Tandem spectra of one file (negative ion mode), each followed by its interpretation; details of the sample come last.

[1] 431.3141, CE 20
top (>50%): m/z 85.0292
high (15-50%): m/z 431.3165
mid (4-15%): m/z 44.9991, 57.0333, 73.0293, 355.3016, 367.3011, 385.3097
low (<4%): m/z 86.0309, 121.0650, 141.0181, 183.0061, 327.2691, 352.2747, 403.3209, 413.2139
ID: Ranked ion formulas (unconfirmed): C27H43O4-, score 0.88. Top candidate: [M-H]- of C27H44O4. Assuming C27H43O4-: assigned ions: 385.3097 C26H41O2-, 367.3011 C26H39O-, 85.0292 C4H5O2-, 73.0293 C3H5O2-. Retention 261 s.

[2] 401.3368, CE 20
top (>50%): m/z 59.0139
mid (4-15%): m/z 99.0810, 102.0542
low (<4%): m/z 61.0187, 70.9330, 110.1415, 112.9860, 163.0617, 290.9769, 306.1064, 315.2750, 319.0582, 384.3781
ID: By mass alone: 59.0139 C2H3O2-. Ranked ion formulas (unconfirmed): C22H45N2O4-, score 0.48. Retention 265 s.

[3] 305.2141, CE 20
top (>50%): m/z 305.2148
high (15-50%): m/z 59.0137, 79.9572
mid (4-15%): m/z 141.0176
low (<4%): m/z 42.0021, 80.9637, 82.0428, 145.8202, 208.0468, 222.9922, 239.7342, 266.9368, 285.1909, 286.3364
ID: By mass alone: 59.0137 C2H3O2-. Ranked ion formulas (unconfirmed): C16H33O3S-, score 0.39. Retention 262 s.

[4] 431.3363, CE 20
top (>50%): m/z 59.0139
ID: Best ion formula, uncertain: C24H47O6-. Estimated probability 0.58. Retention 281 s.
Assigned peaks: m/z 59.0139 C2H3O2-

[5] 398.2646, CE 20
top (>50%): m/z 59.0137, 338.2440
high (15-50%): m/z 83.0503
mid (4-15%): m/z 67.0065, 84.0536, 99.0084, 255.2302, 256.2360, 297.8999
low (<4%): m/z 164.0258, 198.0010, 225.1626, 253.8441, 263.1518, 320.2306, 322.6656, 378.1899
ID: Best ion formula, uncertain: C20H36N3O5-. A better scan would help confirm this. Estimated probability 0.88. Retention 273 s.
Assigned peaks: m/z 59.0137 C2H3O2-; m/z 83.0503 C5H7O-; m/z 99.0084 C4H3O3-; m/z 338.2440 C18H32N3O3- loss of C2H4O2

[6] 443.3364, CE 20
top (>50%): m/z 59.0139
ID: Best ion formula, uncertain: C25H47O6-. Estimated probability 0.61. Retention 263 s.
Assigned peaks: m/z 59.0139 C2H3O2-

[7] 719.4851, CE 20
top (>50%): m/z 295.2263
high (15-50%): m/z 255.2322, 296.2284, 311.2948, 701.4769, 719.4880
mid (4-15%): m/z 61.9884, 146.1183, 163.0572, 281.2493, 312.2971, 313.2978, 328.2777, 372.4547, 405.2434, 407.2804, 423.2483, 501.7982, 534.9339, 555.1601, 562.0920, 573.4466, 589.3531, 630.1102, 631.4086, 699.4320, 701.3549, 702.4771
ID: Best ion formula, uncertain: C38H72O10P-. A better scan would help confirm this. Estimated probability 0.72. Retention 287 s.
Assigned peaks: m/z 255.2322 C16H31O2-; m/z 281.2493 C18H33O2-; m/z 295.2263 C18H31O3-; m/z 311.2948 C20H39O2-; m/z 407.2804 C24H39O5-; m/z 701.4769 C38H70O9P- loss of H2O; m/z 719.4880 precursor

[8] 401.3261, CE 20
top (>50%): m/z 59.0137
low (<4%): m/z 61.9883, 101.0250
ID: Best ion formula, uncertain: C23H45O5-. Estimated probability 0.86. Retention 286 s.
Assigned peaks: m/z 59.0137 C2H3O2-

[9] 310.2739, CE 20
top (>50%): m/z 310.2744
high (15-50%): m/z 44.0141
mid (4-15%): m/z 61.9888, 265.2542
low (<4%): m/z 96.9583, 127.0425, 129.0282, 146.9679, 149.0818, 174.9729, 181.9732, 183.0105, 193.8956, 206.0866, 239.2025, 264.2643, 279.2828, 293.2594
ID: Ranked ion formulas (unconfirmed): C19H36NO2-, score 0.48. Retention 270 s.

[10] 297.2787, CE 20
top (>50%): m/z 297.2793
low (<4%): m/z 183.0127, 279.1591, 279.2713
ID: Best ion formula, uncertain: C19H37O2-. Retention 263 s.

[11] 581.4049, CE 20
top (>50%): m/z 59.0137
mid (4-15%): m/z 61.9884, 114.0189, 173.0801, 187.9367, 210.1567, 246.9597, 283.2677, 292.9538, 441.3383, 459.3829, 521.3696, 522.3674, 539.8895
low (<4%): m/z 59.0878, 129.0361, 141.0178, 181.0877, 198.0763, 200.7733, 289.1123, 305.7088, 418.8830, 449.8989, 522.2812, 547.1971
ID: Best ion formula, uncertain: C33H57O8-. Estimated probability 0.58. Retention 283 s.
Assigned peaks: m/z 59.0137 C2H3O2-; m/z 459.3829 C30H51O3- loss of C3H6O5

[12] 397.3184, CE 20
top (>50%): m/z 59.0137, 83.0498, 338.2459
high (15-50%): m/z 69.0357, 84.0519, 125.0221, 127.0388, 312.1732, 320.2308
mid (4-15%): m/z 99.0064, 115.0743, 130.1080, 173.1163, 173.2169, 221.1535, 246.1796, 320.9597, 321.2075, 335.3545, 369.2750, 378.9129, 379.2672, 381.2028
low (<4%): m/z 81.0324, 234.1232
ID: Neutral losses: C3H9N to 338.2459. By mass alone: 59.0137 C2H3O2-. Retention 284 s.

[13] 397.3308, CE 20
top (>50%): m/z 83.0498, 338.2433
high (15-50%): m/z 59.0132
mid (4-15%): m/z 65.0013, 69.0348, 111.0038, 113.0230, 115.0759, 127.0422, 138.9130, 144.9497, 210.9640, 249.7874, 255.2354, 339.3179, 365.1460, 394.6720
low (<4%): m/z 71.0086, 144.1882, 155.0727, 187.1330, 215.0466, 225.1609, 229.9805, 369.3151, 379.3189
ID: C24H45O4-; most likely C24H46O4 as [M-H]-. No structure assigned. Likely class: Fatty Acyls. Estimated probability 0.74. Retention 277 s.
Chance of each structure for C24H46O4 [M-H]-: CC(CCC(COC(=O)CCCCC(=O)O)C(C)CC(C)(C)C)CC(C)(C)C (14%); 6-octadecoxy-6-oxohexanoic acid, CCCCCCCCCCCCCCCCCCOC(=O)CCCCC(=O)O (13%); 6-(16-methylheptadecoxy)-6-oxohexanoic acid, CC(C)CCCCCCCCCCCCCCCOC(=O)CCCCC(=O)O (4%); none of these (69%)
Assigned peaks: m/z 59.0132 C2H3O2-; m/z 69.0348 C4H5O-; m/z 83.0498 C5H7O-; m/z 115.0759 C6H11O2-

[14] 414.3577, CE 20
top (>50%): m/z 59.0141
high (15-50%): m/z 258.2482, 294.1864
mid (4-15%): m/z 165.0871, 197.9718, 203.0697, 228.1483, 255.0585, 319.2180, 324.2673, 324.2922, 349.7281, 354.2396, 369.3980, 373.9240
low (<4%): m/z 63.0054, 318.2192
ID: Best ion formula, uncertain: C24H48NO4-. Estimated probability 0.81. Retention 287 s.
Assigned peaks: m/z 59.0141 C2H3O2-

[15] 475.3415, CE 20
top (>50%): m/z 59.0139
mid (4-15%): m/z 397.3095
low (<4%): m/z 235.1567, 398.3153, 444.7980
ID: Best ion formula, uncertain: C29H47O5-. Estimated probability 0.77. Retention 282 s.
Assigned peaks: m/z 59.0139 C2H3O2-; m/z 397.3095 C27H41O2- loss of C2H6O3

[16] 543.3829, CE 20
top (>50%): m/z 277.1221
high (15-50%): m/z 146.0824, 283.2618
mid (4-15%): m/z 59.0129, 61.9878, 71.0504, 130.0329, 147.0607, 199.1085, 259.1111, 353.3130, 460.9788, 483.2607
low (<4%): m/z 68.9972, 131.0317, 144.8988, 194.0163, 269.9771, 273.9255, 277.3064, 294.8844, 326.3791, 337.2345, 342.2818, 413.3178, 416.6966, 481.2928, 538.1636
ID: C29H55N2O5S-; most likely C29H56N2O5S as [M-H]-. No structure assigned. Estimated probability 0.81. Retention 276 s.
Chance of each structure for C29H56N2O5S [M-H]-: CCCCCCCCCCCCCCCCCC(=O)SCCNC(=O)CCNC(=O)C(O)C(C)(C)CO (in silico) (17%); none of these (83%)
Assigned peaks: m/z 59.0129 C2H3O2-; m/z 71.0504 C4H7O-; m/z 130.0329 C5H8NOS-; m/z 146.0824 C6H12NO3-; m/z 199.1085 C9H15N2O3-

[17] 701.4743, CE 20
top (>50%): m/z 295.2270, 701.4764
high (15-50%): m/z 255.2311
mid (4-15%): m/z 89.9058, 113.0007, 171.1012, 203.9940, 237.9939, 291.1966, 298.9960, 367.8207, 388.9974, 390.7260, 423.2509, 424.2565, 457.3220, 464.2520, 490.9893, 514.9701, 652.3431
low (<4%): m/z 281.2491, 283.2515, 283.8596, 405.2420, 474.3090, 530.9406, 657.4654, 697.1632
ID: C38H70O9P-; most likely C38H71O9P as [M-H]-. No structure assigned. Retention 292 s.

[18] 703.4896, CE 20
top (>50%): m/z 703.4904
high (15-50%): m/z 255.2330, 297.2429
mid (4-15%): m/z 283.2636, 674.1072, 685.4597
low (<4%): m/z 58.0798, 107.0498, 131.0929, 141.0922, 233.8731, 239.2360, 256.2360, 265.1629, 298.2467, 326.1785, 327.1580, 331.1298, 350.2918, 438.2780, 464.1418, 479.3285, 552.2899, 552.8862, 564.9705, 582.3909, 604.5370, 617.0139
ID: Best ion formula, uncertain: C38H72O9P-. A better scan would help confirm this. Estimated probability 0.85. Retention 287 s.
Assigned peaks: m/z 107.0498 C7H7O-; m/z 141.0922 C8H13O2-; m/z 255.2330 C16H31O2-; m/z 283.2636 C18H35O2-; m/z 297.2429 C18H33O3-; m/z 331.1298 C15H24O6P-; m/z 703.4904 precursor

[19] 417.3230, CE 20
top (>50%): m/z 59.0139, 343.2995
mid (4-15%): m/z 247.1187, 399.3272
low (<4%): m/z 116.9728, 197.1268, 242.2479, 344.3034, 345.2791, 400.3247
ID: By mass alone: 59.0139 C2H3O2-. Ranked ion formulas (unconfirmed): C24H41N4O2-, score 0.21. Retention 277 s.

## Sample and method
Study organism: Mesocricetus auratus
Mass spectrometer: Agilent 6545 QTOF
Sample: material: Brain; chromatography: Reversed phase; Agilent InfinityLab Poroshell 120 EC-C18 (100 x 3mm,2.7um)
Data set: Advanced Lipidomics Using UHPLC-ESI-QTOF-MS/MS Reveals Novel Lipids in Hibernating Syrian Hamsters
